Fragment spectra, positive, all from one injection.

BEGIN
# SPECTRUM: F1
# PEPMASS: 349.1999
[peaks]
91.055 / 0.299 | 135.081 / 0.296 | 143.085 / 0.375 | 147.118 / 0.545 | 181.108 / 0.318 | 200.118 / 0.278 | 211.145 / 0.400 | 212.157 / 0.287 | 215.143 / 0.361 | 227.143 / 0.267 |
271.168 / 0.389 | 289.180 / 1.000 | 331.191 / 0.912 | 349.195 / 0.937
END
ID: Precursor loses H2O to 331.191, C2H4O2 to 289.180. By mass alone: 91.055 C7H7+. Commonly read as 91.055 (benzyl or tropylium), though other structures fit. Retention time: 17.4 min.

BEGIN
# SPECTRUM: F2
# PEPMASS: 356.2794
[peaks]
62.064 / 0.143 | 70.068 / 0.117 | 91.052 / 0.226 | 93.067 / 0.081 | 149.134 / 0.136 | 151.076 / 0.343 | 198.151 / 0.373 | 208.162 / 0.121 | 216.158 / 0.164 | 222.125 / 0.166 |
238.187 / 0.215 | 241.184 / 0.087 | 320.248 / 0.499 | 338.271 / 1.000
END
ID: Precursor loses H2O to 338.271. Assigned ions: 338.271 C20H36NO3+, 151.076 C9H11O2+, 149.134 C11H17+. Ion formula probably C20H38NO4+. Some main peaks are unassigned, so the spectrum may be mixed. Retention time: 17.4 min.

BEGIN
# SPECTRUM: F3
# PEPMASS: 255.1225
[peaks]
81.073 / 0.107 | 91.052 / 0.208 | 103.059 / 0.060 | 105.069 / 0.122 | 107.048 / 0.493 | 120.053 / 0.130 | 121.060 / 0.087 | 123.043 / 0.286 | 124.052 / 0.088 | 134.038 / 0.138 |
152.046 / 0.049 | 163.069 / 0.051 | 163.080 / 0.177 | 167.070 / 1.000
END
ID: Assigned ions: 167.070 C9H11O3+, 123.043 C7H7O2+, 105.069 C8H9+. Likely formula C13H18O5 ([M+H]+, ion C13H19O5+). Estimated probability 0.87. Retention time: 17.4 min.
Candidates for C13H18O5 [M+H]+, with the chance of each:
  CCOC(=O)CCc1cc(OC)c(O)c(OC)c1: 0.38
  (4-hydroxy-3,5-dimethoxyphenyl)methyl 2-methylpropanoate, COc1cc(COC(=O)C(C)C)cc(OC)c1O: 0.13
  not listed: 0.49

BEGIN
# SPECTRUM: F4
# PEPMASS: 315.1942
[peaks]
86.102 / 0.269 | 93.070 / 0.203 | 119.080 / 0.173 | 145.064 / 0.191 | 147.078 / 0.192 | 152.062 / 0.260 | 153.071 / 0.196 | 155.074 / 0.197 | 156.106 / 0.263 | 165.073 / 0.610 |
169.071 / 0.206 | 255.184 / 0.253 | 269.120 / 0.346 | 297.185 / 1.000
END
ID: Precursor loses H2O to 297.185. Fragments: 297.185 C20H25O2+, 153.071 C12H9+, 93.070 C7H9+. Likely formula C20H26O3 ([M+H]+, ion C20H27O3+). Some main peaks are unassigned, so the spectrum may be mixed. Retention time: 17.4 min.

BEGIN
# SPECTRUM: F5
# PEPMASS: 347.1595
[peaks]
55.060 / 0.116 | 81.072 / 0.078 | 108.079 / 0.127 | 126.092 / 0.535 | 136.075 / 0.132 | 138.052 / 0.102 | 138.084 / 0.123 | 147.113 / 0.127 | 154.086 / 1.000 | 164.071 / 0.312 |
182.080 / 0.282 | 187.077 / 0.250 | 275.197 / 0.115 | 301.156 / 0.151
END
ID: Precursor loses CH2O2 to 301.156. Fragment formulas: 301.156 C17H21N2O3+, 187.077 C12H11O2+, 182.080 C9H12NO3+, 164.071 C9H10NO2+, 154.086 C8H12NO2+, 126.092 C7H12NO+. Likely formula C18H22N2O5 ([M+H]+, ion C18H23N2O5+). Estimated probability 0.81. Retention time: 17.4 min.

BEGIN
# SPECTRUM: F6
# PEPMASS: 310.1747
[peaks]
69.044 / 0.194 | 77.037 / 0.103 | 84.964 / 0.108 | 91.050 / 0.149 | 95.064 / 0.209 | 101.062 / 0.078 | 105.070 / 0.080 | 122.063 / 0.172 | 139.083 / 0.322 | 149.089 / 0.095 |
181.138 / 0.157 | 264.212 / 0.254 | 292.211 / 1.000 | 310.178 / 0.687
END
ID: By mass alone: 105.070 C8H9+, 69.044 C3H5N2+. Retention time: 17.4 min.

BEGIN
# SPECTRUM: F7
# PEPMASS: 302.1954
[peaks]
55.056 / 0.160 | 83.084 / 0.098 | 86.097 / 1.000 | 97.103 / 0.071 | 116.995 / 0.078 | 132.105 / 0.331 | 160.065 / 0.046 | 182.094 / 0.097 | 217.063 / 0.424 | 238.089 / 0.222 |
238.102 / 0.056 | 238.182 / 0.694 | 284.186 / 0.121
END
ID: Precursor loses H2O to 284.186, CH2O2 + H2O to 238.182. By mass alone: 86.097 C5H12N+. Commonly read as 86.097 (leucine or isoleucine immonium), though other structures fit. Retention time: 17.5 min.

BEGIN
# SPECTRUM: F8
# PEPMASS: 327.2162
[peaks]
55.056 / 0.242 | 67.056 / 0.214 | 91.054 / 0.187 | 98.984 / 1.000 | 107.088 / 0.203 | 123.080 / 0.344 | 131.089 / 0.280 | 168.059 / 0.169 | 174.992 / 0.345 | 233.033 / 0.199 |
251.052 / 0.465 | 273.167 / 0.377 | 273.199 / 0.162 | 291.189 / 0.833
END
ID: Main product ions: 123.080 C8H11O+, 91.054 C7H7+. Ion formula probably C18H31O5+. Some main peaks are unassigned, so the spectrum may be mixed. Retention time: 17.5 min.

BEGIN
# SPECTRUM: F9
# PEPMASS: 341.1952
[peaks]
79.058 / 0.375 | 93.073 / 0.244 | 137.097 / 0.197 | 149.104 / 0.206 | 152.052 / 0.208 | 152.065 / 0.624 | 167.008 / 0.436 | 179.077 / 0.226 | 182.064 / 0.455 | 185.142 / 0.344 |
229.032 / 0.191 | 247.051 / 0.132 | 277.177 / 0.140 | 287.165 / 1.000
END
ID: Precursor loses 3 H2O to 287.165. By mass alone: 137.097 C9H13O+. Retention time: 17.5 min.

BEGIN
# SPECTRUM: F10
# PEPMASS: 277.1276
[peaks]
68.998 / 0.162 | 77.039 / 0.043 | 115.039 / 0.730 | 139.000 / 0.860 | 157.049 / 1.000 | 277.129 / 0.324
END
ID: Assigned ions: 157.049 C7H9O4+, 115.039 C5H7O3+. [M+H]+ of C12H20O7, probably Triethyl citrate, CCOC(=O)CC(O)(CC(=O)OCC)C(=O)OCC. Estimated probability 0.73. Retention time: 17.5 min.
Candidates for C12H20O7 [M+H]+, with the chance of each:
  Triethyl citrate, CCOC(=O)CC(O)(CC(=O)OCC)C(=O)OCC: 0.73
  not listed: 0.27

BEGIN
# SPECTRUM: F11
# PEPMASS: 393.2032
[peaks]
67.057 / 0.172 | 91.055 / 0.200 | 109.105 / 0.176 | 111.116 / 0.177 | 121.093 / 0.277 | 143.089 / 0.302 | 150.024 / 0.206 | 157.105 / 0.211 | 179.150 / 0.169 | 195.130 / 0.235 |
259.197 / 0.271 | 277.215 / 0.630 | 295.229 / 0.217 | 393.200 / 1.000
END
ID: Precursor loses H3PO4 to 295.229. By mass alone: 111.116 C8H15+, 91.055 C7H7+. Commonly read as 91.055 (benzyl or tropylium), though other structures fit. Retention time: 17.5 min.

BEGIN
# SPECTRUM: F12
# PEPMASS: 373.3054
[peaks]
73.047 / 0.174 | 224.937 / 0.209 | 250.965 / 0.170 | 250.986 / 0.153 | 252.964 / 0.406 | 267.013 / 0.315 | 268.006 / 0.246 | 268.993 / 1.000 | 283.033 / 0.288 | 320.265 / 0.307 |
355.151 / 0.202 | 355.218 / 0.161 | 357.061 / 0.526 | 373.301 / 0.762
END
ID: Not annotated. Retention time: 17.5 min.

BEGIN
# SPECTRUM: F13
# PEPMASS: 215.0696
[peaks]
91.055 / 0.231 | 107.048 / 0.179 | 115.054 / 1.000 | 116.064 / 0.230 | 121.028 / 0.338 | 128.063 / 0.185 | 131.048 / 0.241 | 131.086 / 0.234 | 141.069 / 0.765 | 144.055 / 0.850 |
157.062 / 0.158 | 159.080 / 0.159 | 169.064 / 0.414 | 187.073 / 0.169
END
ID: Precursor loses CH2O2 to 169.064. By mass alone: 131.086 C10H11+, 115.054 C9H7+, 91.055 C7H7+. Commonly read as 91.055 (benzyl or tropylium), though other structures fit. Retention time: 17.5 min.

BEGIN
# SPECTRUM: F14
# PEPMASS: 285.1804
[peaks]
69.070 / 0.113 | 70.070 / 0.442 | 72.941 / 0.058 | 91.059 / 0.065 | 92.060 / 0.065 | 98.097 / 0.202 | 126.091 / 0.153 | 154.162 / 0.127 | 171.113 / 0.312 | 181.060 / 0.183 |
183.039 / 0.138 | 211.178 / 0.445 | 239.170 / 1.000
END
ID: Fragments: 171.113 C8H15N2O2+, 98.097 C6H12N+. Ion formula probably C14H25N2O4+. Some main peaks are unassigned, so the spectrum may be mixed. Retention time: 17.5 min.

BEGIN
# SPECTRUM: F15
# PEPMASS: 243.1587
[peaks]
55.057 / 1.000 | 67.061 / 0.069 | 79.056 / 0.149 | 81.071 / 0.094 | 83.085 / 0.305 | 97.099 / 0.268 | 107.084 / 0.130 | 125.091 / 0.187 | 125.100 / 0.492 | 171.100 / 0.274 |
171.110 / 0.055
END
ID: Fragments: 83.085 C6H11+, 81.071 C6H9+. Ion formula probably C13H23O4+. Some main peaks are unassigned, so the spectrum may be mixed. Retention time: 17.6 min.

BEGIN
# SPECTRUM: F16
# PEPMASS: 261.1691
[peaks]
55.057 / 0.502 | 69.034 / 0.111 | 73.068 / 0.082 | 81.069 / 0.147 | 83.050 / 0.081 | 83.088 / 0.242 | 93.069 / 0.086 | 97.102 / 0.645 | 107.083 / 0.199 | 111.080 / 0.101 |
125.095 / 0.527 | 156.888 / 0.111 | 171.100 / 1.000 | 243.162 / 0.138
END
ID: Ion formula probably C13H25O5+. Another ion of the same compound would help confirm this. Some main peaks are unassigned, so the spectrum may be mixed. Retention time: 17.6 min.

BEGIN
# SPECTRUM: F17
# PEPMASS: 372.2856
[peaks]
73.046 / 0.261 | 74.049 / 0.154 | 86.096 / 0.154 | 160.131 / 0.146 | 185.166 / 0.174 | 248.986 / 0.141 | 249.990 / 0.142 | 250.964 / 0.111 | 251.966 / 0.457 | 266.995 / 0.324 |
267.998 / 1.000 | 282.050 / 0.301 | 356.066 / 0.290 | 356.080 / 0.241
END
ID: Ion formula probably C19H38N3O4+. This scan alone may not settle the call. Some main peaks are unassigned, so the spectrum may be mixed. Retention time: 17.6 min.

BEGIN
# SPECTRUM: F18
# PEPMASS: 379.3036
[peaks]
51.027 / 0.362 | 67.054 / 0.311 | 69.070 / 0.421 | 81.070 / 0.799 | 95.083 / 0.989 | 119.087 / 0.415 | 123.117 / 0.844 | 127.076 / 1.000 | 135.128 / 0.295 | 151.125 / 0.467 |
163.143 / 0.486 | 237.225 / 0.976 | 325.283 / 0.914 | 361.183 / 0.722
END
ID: By mass alone: 127.076 C7H11O2+, 123.117 C9H15+, 81.070 C6H9+. Retention time: 17.6 min.

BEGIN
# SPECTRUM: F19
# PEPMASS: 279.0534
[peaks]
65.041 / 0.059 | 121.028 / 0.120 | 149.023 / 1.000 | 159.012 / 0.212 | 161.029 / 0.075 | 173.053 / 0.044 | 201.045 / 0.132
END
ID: Ranked ion formulas (unconfirmed): C11H11N4O3S+ (score 0.49, explains 73%). Retention time: 17.6 min.

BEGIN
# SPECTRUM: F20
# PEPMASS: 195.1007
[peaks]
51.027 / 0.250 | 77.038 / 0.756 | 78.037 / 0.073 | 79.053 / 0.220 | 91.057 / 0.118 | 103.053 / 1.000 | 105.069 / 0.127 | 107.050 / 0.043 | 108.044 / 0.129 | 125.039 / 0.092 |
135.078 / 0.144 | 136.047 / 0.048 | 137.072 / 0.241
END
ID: Main product ions: 105.069 C8H9+, 77.038 C6H5+. Likely formula C11H14O3 ([M+H]+, ion C11H15O3+). Some main peaks are unassigned, so the spectrum may be mixed. Retention time: 17.6 min.

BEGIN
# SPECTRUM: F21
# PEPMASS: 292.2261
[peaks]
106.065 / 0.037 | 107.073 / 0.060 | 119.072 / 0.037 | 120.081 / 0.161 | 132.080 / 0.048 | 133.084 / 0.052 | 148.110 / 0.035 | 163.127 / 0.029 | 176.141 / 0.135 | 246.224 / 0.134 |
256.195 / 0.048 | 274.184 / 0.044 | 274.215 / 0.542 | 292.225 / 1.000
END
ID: By mass alone: 132.080 C9H10N+, 120.081 C8H10N+, 106.065 C7H8N+. Commonly read as 120.081 (phenylalanine immonium), though other structures fit. Retention time: 17.6 min.

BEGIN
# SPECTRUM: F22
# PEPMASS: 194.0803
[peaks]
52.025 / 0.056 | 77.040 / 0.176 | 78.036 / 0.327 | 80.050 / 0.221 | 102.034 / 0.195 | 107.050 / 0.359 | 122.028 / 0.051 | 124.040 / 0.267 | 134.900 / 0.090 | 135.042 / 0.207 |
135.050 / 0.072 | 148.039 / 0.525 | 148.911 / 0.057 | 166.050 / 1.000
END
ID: Precursor loses C2H4 to 166.050, C2H6O to 148.039. Likely formula C10H11NO3 ([M+H]+, ion C10H12NO3+). Estimated probability 0.78. Retention time: 17.7 min.

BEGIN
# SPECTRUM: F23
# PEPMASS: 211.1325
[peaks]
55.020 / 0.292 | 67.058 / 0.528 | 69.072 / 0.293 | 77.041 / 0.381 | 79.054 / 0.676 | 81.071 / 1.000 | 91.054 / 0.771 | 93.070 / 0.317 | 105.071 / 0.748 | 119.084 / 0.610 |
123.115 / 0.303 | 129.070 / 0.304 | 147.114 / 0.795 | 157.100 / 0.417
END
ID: Ion formula C12H19O3+; adduct and structure open. This scan alone may not settle the call. Retention time: 17.7 min.

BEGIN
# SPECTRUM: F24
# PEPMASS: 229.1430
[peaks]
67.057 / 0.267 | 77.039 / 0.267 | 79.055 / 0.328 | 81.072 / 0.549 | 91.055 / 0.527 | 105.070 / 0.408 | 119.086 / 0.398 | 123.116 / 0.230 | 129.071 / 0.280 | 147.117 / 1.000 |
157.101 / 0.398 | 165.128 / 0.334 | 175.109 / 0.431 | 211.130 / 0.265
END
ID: Precursor loses CH2O2 + H2O to 165.128. Probably FA 12:2;O2, C12H20O4, as [M+H]+. Estimated probability 0.73. Retention time: 17.7 min.

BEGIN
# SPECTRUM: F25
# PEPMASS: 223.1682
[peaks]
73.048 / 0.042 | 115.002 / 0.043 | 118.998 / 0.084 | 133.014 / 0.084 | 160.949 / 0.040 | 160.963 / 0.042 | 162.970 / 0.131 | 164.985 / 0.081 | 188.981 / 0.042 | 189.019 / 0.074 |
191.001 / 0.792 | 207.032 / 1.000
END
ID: Ion formula probably C14H23O2+. This spectrum alone may not be enough to confirm it. Some main peaks are unassigned, so the spectrum may be mixed. Retention time: 17.7 min.

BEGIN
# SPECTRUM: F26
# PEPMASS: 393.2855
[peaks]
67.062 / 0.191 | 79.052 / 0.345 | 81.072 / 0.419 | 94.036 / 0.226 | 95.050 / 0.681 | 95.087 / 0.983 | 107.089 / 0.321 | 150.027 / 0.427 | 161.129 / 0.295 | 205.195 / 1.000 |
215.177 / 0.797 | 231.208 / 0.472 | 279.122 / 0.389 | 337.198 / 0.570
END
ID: By mass alone: 95.087 C7H11+, 95.050 C6H7O+. Ranked ion formulas (unconfirmed): C21H37N4O3+ (score 0.14, explains 48%). Retention time: 17.7 min.

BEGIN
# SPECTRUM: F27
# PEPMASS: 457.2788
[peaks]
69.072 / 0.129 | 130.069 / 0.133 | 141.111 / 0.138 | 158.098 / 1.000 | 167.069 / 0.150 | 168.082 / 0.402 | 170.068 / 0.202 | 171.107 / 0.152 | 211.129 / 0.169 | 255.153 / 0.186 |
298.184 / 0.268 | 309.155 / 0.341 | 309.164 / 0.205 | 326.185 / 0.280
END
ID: Ion formula probably C24H41O8+. Another ion of the same compound would help confirm this. Some main peaks are unassigned, so the spectrum may be mixed. Retention time: 17.7 min.

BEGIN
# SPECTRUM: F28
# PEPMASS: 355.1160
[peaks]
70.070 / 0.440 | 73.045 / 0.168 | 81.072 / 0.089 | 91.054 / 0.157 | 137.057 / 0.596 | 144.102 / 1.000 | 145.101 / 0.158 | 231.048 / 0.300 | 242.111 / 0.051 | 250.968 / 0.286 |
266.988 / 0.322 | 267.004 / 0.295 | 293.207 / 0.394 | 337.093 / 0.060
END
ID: Ion formula probably C20H19O6+. This scan alone may not settle the call. Some main peaks are unassigned, so the spectrum may be mixed. Retention time: 17.7 min.

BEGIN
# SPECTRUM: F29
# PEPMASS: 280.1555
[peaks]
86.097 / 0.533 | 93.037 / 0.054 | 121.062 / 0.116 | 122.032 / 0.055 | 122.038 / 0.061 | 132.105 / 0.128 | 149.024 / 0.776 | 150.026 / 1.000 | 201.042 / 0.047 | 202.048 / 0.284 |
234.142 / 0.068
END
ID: Fragment formulas: 149.024 C8H5O3+, 86.097 C5H12N+. Ion formula probably C15H22NO4+. Retention time: 17.7 min.

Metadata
Source given for the study: vinegar
Instrument: Agilent 5977B,  TripleTOF5600
Material: commercial vinegar
Title: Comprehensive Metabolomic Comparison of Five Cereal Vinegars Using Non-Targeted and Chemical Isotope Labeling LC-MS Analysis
